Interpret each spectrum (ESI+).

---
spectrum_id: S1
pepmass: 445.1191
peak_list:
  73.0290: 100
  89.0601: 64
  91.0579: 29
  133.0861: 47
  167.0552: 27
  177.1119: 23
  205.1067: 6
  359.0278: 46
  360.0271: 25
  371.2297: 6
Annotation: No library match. No confident formula. By mass alone: 133.0861 C6H13O3+, 89.0601 C4H9O2+, 73.0290 C3H5O2+. Elutes at 1072 s.

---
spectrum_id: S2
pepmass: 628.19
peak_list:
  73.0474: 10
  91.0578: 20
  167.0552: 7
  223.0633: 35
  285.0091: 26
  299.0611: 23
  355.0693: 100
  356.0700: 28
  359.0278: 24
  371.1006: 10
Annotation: Reads as siloxane background ion. Estimated probability 0.95. Elutes at 1075 s.

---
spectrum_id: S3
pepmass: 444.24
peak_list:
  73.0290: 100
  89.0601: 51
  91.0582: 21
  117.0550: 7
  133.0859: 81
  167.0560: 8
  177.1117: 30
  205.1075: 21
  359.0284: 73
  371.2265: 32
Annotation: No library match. No confident formula. By mass alone: 133.0859 C6H13O3+, 117.0550 C5H9O3+, 89.0601 C4H9O2+, 73.0290 C3H5O2+. Elutes at 1076 s.

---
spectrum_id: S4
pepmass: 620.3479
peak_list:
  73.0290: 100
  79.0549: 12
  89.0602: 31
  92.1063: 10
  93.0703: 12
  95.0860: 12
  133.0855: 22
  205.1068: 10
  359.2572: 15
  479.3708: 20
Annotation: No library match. No confident formula. By mass alone: 95.0860 C7H11+, 93.0703 C7H9+, 89.0602 C4H9O2+, 79.0549 C6H7+, 73.0290 C3H5O2+. Elutes at 1037 s.

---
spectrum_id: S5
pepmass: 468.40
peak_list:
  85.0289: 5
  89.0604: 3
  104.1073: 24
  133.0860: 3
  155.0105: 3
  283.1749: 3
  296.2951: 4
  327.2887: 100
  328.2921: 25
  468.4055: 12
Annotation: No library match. No confident formula. By mass alone: 104.1073 C5H14NO+, 85.0289 C4H5O2+. Elutes at 1058 s.

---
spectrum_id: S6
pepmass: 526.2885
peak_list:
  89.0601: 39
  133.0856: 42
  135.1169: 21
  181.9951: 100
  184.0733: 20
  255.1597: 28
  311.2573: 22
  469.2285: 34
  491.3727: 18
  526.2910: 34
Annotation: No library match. No confident formula. By mass alone: 135.1169 C10H15+, 89.0601 C4H9O2+. Elutes at 1033 s.

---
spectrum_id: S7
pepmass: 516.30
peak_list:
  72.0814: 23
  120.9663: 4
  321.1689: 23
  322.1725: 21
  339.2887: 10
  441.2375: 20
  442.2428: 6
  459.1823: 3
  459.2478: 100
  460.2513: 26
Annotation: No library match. No confident formula. By mass alone: 72.0814 C4H10N+. Elutes at 1045 s.

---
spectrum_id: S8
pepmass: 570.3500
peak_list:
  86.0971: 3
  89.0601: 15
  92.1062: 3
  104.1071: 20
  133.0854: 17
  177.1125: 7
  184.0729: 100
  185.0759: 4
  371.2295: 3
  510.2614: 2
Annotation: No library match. No confident formula. By mass alone: 104.1071 C5H14NO+, 89.0601 C4H9O2+. Elutes at 1062 s.

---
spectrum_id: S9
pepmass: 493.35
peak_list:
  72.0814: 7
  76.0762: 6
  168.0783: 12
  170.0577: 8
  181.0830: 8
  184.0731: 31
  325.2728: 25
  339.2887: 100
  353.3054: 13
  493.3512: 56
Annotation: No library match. No confident formula. By mass alone: 76.0762 C3H10NO+, 72.0814 C4H10N+. Elutes at 1060 s.

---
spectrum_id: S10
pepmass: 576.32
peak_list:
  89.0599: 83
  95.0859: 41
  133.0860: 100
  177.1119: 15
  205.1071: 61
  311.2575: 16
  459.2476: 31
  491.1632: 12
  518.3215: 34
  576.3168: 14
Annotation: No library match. No confident formula. By mass alone: 133.0860 C6H13O3+, 95.0859 C7H11+, 89.0599 C4H9O2+. Elutes at 1076 s.

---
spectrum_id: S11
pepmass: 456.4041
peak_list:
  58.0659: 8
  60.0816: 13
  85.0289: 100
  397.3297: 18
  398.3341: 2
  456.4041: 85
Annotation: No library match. No confident formula. By mass alone: 85.0289 C4H5O2+. Elutes at 1079 s.

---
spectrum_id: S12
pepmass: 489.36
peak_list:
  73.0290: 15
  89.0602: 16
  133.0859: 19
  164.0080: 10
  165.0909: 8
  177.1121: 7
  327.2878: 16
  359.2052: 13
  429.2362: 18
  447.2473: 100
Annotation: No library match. No confident formula. By mass alone: 133.0859 C6H13O3+, 89.0602 C4H9O2+, 73.0290 C3H5O2+. Elutes at 1031 s.

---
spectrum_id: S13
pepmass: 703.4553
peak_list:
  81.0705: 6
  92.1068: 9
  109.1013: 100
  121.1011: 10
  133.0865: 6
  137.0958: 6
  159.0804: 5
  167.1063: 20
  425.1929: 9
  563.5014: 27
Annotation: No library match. No confident formula. By mass alone: 159.0804 C11H11O+, 133.0865 C6H13O3+, 121.1011 C9H13+, 109.1013 C8H13+, 81.0705 C6H9+. Elutes at 1066 s.

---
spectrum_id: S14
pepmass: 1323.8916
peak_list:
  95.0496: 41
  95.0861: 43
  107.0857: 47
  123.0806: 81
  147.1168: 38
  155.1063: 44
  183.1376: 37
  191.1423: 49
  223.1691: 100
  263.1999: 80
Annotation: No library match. No confident formula. By mass alone: 147.1168 C11H15+, 123.0806 C8H11O+, 107.0857 C8H11+, 95.0861 C7H11+, 95.0496 C6H7O+. Elutes at 1086 s.

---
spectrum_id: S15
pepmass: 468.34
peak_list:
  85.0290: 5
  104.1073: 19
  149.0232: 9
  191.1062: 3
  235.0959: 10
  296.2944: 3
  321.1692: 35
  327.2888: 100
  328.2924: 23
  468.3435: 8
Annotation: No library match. No confident formula. By mass alone: 104.1073 C5H14NO+, 85.0290 C4H5O2+. Elutes at 1046 s.

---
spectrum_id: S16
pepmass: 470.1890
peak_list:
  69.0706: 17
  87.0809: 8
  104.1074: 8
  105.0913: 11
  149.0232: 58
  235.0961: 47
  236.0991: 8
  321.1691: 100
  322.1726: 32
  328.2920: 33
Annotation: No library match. No confident formula. By mass alone: 105.0913 C5H13O2+, 104.1074 C5H14NO+, 87.0809 C5H11O+, 69.0706 C5H9+. Elutes at 1045 s.

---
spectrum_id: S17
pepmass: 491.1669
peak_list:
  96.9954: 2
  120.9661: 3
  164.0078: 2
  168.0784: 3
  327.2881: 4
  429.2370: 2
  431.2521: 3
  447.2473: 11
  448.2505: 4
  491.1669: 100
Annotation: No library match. No confident formula. Elutes at 1075 s.

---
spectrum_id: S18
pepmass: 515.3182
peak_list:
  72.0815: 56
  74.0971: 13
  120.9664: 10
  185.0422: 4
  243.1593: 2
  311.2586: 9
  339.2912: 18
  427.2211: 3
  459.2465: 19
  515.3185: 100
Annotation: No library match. No confident formula. By mass alone: 74.0971 C4H12N+, 72.0815 C4H10N+. Elutes at 1028 s.

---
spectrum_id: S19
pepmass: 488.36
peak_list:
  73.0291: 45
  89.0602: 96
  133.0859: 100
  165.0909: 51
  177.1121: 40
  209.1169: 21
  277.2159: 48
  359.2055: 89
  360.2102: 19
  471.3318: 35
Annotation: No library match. No confident formula. By mass alone: 133.0859 C6H13O3+, 89.0602 C4H9O2+, 73.0291 C3H5O2+. Elutes at 1026 s.

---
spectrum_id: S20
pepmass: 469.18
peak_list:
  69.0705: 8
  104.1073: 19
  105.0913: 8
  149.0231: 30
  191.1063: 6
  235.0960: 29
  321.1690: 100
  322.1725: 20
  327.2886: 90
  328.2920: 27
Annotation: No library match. No confident formula. By mass alone: 105.0913 C5H13O2+, 104.1073 C5H14NO+, 69.0705 C5H9+. Elutes at 1044 s.

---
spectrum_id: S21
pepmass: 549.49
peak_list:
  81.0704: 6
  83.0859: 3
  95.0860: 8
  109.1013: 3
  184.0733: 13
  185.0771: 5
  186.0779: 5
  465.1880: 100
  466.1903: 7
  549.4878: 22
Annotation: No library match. No confident formula. By mass alone: 95.0860 C7H11+, 81.0704 C6H9+. Elutes at 1030 s.

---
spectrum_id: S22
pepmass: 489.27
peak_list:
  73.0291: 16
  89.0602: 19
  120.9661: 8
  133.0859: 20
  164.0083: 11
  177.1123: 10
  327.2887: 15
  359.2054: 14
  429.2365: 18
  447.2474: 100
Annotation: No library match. No confident formula. By mass alone: 133.0859 C6H13O3+, 89.0602 C4H9O2+, 73.0291 C3H5O2+. Elutes at 1031 s.

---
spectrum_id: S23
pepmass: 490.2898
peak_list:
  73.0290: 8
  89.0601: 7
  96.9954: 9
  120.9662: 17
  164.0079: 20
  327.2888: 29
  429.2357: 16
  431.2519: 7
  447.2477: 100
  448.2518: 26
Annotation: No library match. No confident formula. By mass alone: 89.0601 C4H9O2+, 73.0290 C3H5O2+. Elutes at 1036 s.

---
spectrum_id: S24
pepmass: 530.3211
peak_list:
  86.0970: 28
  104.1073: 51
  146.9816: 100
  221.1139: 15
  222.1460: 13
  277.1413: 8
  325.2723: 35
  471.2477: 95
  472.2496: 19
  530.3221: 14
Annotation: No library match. No confident formula. By mass alone: 104.1073 C5H14NO+, 86.0970 C5H12N+. Elutes at 1048 s.

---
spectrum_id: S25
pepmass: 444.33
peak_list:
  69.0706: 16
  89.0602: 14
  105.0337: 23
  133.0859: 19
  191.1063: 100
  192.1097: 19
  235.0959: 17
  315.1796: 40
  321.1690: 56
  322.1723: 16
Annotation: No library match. No confident formula. By mass alone: 133.0859 C6H13O3+, 89.0602 C4H9O2+, 69.0706 C5H9+. Elutes at 1030 s.

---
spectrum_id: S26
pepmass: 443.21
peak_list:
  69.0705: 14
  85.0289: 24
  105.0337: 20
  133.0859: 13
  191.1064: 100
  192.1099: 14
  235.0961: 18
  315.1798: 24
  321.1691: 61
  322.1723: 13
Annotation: Reads as metal adduct ion. Estimated probability 0.50. Elutes at 1028 s.

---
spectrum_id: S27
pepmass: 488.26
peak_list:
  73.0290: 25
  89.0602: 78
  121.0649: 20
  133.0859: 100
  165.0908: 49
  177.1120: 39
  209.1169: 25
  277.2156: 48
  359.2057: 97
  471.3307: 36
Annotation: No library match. No confident formula. By mass alone: 133.0859 C6H13O3+, 121.0649 C8H9O+, 89.0602 C4H9O2+, 73.0290 C3H5O2+. Elutes at 1028 s.

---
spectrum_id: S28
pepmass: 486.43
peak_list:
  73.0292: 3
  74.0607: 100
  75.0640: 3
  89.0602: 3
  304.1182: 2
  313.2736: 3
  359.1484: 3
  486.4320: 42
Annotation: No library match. No confident formula. By mass alone: 74.0607 C3H8NO+. Elutes at 1084 s.

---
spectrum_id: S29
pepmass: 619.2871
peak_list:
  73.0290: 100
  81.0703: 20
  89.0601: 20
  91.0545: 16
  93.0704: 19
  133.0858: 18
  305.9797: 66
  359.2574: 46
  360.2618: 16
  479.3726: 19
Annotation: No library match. No confident formula. By mass alone: 133.0858 C6H13O3+, 93.0704 C7H9+, 91.0545 C7H7+, 89.0601 C4H9O2+, 81.0703 C6H9+, 73.0290 C3H5O2+. Elutes at 1039 s.

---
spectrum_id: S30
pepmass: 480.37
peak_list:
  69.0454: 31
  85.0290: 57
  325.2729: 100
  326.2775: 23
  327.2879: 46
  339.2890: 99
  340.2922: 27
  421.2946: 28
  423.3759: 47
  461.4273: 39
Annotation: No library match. No confident formula. By mass alone: 85.0290 C4H5O2+, 69.0454 C3H5N2+. Elutes at 1043 s.

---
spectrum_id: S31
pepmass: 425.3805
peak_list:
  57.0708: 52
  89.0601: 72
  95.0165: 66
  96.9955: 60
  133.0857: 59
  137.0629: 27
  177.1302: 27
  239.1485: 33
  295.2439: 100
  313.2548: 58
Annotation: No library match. No confident formula. By mass alone: 89.0601 C4H9O2+. Elutes at 1057 s.

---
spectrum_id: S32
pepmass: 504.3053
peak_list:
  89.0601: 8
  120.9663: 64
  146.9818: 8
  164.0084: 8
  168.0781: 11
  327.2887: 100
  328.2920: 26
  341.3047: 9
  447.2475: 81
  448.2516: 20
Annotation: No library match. No confident formula. By mass alone: 89.0601 C4H9O2+. Elutes at 1054 s.

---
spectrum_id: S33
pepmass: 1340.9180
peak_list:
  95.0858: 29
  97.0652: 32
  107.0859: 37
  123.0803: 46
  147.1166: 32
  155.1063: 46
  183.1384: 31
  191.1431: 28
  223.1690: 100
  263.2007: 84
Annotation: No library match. No confident formula. By mass alone: 107.0859 C8H11+, 97.0652 C6H9O+, 95.0858 C7H11+. Elutes at 1084 s.

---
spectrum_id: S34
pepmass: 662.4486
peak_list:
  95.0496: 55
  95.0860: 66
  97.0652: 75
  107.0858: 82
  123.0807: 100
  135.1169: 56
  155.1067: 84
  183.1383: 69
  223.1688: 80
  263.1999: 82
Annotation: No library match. No confident formula. By mass alone: 155.1067 C9H15O2+, 135.1169 C10H15+, 123.0807 C8H11O+, 107.0858 C8H11+, 97.0652 C6H9O+, 95.0860 C7H11+, 95.0496 C6H7O+. Elutes at 1086 s.

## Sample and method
Organism: Theonella swinhoei
Instrument: Q Exactive
Preparation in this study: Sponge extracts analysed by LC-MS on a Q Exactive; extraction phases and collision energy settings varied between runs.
This injection: material: sponge tissue
Title: Theonella swinhoei (white chemotype)
